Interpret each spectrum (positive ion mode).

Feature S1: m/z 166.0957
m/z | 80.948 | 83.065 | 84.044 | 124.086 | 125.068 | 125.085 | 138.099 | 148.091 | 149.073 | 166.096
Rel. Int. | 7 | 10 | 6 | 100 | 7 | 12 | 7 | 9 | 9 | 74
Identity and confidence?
Precursor loses C2H2O to 124.086. Low-mass fragments fit 84.044 C4H6NO+. Formula candidates: C6H13N3NaO+ (54% of fragment height). tR 8.0 min.

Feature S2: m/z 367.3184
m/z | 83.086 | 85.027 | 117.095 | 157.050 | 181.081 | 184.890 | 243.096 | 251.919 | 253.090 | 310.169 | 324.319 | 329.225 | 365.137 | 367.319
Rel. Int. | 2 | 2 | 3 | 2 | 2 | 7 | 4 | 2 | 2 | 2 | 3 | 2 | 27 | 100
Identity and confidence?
Ion formula probably C23H43O3+. A better scan would help confirm this. tR 8.0 min.

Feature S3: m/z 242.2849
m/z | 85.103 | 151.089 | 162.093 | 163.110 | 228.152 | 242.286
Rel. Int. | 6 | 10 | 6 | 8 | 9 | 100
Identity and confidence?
Ion formula C16H36N+; adduct and structure open. tR 8.1 min.

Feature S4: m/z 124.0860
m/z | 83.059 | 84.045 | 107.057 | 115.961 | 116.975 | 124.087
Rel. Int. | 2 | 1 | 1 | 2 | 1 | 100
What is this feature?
Ion formula probably C6H10N3+. A better scan would help confirm this. tR 8.1 min.

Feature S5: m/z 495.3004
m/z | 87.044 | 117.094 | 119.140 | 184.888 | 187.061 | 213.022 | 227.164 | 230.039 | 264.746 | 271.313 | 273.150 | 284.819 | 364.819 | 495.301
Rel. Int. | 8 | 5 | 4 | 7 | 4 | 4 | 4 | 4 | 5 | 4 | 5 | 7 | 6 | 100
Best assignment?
Ion formula C29H45NaO3P+; adduct and structure open. Another ion of the same compound would help confirm this. tR 8.2 min.

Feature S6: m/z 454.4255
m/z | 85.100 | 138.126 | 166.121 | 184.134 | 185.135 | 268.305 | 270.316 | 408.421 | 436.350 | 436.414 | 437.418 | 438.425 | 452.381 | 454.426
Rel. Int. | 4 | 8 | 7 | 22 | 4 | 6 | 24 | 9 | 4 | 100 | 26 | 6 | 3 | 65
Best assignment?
[M+H]+ of C28H55NO3; a weak lead is 10-(octadecylamino)-10-oxodecanoic acid, CCCCCCCCCCCCCCCCCCNC(=O)CCCCCCCCC(=O)O or something close to it. Estimated probability 0.66. tR 8.2 min.
Annotated peaks: 454.426 C28H56NO3+ (precursor); 436.414 C28H54NO2+ (loss of H2O); 408.421 C27H54NO+ (loss of CH2O2); 270.316 C18H40N+; 184.134 C10H18NO2+; 166.121 C10H16NO+; 85.100 C6H13+
Candidates for C28H55NO3 [M+H]+, with the chance of each: 0.66 10-(octadecylamino)-10-oxodecanoic acid, CCCCCCCCCCCCCCCCCCNC(=O)CCCCCCCCC(=O)O; 0.34 none of these

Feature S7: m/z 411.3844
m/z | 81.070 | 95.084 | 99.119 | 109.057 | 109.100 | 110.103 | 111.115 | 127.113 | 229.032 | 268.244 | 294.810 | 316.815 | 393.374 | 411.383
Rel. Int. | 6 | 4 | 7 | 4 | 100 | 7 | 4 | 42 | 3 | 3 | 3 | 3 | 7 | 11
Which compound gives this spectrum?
Ion formula probably C26H51O3+. A better scan would help confirm this. tR 8.2 min.

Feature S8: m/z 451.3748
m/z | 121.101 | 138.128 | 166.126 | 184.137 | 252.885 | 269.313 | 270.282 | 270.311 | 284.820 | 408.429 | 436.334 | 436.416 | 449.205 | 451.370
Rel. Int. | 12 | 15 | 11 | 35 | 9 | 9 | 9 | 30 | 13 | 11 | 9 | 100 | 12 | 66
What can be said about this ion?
Low-mass fragments fit 138.128 C9H16N+, 121.101 C9H13+. tR 8.3 min.

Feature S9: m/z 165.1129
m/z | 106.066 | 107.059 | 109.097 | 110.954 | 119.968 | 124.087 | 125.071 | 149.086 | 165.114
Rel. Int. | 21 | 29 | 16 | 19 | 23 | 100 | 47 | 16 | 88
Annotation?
Ion formula probably C8H13N4+. A better scan would help confirm this. Estimated probability 0.75. tR 8.4 min.
Annotated peaks: 165.114 C8H13N4+ (precursor); 124.087 C6H10N3+ (loss of C2H3N); 107.059 C6H7N2+ (loss of C2H6N2); 106.066 C7H8N+ (loss of CH5N3)

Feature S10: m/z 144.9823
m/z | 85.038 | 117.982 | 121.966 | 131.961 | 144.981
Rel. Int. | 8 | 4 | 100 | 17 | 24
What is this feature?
Reads as inorganic or metal-containing ion. Estimated probability 0.80. tR 8.4 min.

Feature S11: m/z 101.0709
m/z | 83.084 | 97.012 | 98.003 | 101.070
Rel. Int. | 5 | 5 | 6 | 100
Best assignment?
Ion formula probably C4H9N2O+. A better scan would help confirm this. tR 8.4 min.

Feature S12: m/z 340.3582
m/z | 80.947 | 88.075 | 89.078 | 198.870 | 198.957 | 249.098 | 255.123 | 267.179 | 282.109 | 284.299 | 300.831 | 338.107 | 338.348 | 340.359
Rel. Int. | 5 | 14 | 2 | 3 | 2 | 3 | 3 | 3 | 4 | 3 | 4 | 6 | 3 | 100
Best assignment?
Ion formula probably C22H46NO+. A better scan would help confirm this. tR 8.5 min.

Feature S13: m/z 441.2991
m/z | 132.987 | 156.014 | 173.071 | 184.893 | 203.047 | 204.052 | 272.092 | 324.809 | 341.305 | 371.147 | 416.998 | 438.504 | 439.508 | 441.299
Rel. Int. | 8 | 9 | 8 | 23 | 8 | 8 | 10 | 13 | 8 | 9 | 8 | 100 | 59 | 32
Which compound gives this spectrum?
Ion formula probably C26H42NaO4+. Another ion of the same compound would help confirm this. Some main peaks are unassigned, so the spectrum may be mixed. tR 8.5 min.

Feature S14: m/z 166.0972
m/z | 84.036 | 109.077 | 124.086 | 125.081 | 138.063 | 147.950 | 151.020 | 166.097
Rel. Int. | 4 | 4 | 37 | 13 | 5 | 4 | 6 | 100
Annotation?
Ion formula probably C8H12N3O+. A better scan would help confirm this. Estimated probability 0.67. tR 8.5 min.
Annotated peaks: 166.097 C8H12N3O+ (precursor); 124.086 C6H10N3+ (loss of C2H2O)

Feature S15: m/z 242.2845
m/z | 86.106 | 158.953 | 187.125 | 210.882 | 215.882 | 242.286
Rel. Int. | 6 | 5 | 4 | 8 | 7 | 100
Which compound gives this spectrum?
Ion formula C16H36N+; adduct and structure open. tR 8.5 min.

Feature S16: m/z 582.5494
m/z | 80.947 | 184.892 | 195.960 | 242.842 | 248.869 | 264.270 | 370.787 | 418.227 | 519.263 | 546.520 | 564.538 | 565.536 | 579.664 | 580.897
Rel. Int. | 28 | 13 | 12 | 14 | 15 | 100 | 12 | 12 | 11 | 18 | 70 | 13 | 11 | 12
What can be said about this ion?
A weak lead: Cer 36:1;O3, C36H71NO4, [M+H]+. Estimated probability 0.58. tR 8.7 min.
Annotated peaks: 564.538 C36H70NO3+ (loss of H2O); 546.520 C36H68NO2+ (loss of 2 H2O); 264.270 C18H34N+

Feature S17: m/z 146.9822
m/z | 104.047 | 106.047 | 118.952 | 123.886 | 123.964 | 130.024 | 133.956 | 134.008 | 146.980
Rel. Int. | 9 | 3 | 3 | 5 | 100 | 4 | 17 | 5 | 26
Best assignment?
Reads as inorganic or metal-containing ion. Estimated probability 0.80. tR 8.7 min.

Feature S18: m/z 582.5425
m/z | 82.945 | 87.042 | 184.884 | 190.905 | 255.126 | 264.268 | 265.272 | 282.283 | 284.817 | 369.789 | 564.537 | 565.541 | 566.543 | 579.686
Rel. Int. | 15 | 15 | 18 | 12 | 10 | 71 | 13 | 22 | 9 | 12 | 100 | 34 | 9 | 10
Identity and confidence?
Likely the lipid Cer 36:1;O3 (C36H71NO4, [M+H]+). Estimated probability 0.74. tR 8.7 min.
Annotated peaks: 564.537 C36H70NO3+ (loss of H2O); 264.268 C18H34N+

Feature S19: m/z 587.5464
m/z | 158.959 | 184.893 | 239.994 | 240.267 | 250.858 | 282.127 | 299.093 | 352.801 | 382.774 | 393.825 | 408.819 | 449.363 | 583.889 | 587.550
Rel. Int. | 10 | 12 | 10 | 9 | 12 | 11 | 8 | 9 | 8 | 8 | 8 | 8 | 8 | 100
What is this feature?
Ion formula probably C36H72N2NaO2+. Another ion of the same compound would help confirm this. tR 8.7 min.

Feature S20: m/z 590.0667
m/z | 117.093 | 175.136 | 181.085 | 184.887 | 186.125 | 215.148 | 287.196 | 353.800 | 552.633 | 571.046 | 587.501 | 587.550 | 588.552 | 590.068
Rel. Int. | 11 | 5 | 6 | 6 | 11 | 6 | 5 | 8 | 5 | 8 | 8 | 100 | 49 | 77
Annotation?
Reads as inorganic or metal-containing ion. Estimated probability 0.80. tR 8.7 min.

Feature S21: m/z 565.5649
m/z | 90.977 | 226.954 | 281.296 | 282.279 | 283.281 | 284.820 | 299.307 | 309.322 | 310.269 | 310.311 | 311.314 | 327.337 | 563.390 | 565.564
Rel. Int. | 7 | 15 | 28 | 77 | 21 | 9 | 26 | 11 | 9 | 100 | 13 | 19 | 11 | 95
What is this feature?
Likely N-[2-(hexadecanoylamino)ethyl]octadecanamide, CCCCCCCCCCCCCCCCCC(=O)NCCNC(=O)CCCCCCCCCCCCCCC or a close isomer (C36H72N2O2, [M+H]+). Class: Fatty Acyls. A better scan would help confirm this. Estimated probability 0.73. tR 8.8 min.
Annotated peaks: 565.564 C36H73N2O2+ (precursor); 327.337 C20H43N2O+; 310.311 C20H40NO+; 299.307 C18H39N2O+; 282.279 C18H36NO+; 281.296 C18H37N2+
Candidates for C36H72N2O2 [M+H]+, with the chance of each: 0.73 N-[2-(hexadecanoylamino)ethyl]octadecanamide, CCCCCCCCCCCCCCCCCC(=O)NCCNC(=O)CCCCCCCCCCCCCCC; 0.27 none of these

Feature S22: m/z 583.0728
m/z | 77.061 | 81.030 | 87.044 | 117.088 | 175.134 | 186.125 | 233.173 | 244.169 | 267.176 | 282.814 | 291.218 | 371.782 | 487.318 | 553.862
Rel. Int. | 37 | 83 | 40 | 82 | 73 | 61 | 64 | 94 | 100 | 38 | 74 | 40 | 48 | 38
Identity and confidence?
Reads as inorganic or metal-containing ion. A better scan would help confirm this. Estimated probability 0.77. tR 8.8 min.

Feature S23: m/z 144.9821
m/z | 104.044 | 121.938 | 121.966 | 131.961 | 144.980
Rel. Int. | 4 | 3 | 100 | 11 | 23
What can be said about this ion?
Reads as inorganic or metal-containing ion. Estimated probability 0.80. tR 8.9 min.

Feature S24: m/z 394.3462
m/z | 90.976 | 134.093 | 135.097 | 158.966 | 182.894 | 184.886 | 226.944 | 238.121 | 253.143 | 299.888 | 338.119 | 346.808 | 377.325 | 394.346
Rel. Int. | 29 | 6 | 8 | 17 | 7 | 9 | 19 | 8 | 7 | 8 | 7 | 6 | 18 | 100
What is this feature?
Ion formula C28H44N+; adduct and structure open. A better scan would help confirm this. tR 8.9 min.

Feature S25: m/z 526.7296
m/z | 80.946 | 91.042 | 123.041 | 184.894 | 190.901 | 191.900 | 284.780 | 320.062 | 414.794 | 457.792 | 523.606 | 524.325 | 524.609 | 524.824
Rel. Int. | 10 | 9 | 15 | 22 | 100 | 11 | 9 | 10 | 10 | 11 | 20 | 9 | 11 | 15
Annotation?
Reads as inorganic or metal-containing ion. A better scan would help confirm this. Estimated probability 0.61. tR 8.9 min.

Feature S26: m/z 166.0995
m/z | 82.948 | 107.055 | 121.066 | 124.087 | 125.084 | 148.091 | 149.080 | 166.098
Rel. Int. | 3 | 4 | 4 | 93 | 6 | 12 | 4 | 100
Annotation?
C8H12N3O+; most likely C8H11N3O as [M+H]+. No structure assigned. Estimated probability 0.83. tR 9.1 min.
Annotated peaks: 166.098 C8H12N3O+ (precursor); 124.087 C6H10N3+ (loss of C2H2O)
Candidates for C8H11N3O [M+H]+, with the chance of each: 0.08 CC(=O)Nc1ccc(C)c(N)n1 (in silico); 0.08 N-(2,4-diaminophenyl)acetamide, CC(=O)Nc1ccc(N)cc1N; 0.04 CC(=O)Nc1nc(N)ccc1C (in silico); 0.04 CC(=O)Nc1cc(C)cc(N)n1 (in silico); 0.76 none of these

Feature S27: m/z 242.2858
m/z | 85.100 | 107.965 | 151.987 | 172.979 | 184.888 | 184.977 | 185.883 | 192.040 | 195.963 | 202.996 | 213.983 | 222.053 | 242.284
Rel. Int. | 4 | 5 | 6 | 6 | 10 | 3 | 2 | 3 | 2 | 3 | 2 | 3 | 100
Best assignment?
Ion formula C16H36N+; adduct and structure open. A better scan would help confirm this. tR 9.2 min.

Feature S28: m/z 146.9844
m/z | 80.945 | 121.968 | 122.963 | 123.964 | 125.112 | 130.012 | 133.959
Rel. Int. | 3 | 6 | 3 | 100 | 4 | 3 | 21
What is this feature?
Reads as inorganic or metal-containing ion. Estimated probability 0.80. tR 9.2 min.

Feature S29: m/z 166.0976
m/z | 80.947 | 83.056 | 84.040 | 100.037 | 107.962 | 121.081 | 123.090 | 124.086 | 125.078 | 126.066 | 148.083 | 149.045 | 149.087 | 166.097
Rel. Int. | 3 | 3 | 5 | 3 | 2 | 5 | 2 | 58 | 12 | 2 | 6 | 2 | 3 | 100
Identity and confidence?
C8H12N3O+; most likely C8H11N3O as [M+H]+. No structure assigned. A better scan would help confirm this. Estimated probability 0.71. tR 9.3 min.
Annotated peaks: 166.097 C8H12N3O+ (precursor); 124.086 C6H10N3+ (loss of C2H2O)
Candidates for C8H11N3O [M+H]+, with the chance of each: 0.05 N-(2,5-dimethylpyrimidin-4-yl)acetamide, CC(=O)Nc1nc(C)ncc1C (in silico); 0.04 N-(2,6-dimethylpyrimidin-4-yl)acetamide, CC(=O)Nc1cc(C)nc(C)n1 (in silico); 0.04 N-(4,6-dimethylpyrimidin-2-yl)acetamide, CC(=O)Nc1nc(C)cc(C)n1; 0.87 none of these

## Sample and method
Organism: Homo sapiens
Instrument: impact
Preparation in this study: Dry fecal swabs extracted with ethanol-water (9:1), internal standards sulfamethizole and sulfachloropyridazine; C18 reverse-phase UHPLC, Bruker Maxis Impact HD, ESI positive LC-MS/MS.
Time: day 0
Material: feces
Extract: ethanol-water (9:1)
Clinical group: healthy
Method: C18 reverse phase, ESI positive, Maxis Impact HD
Study: Malawi Legume Study
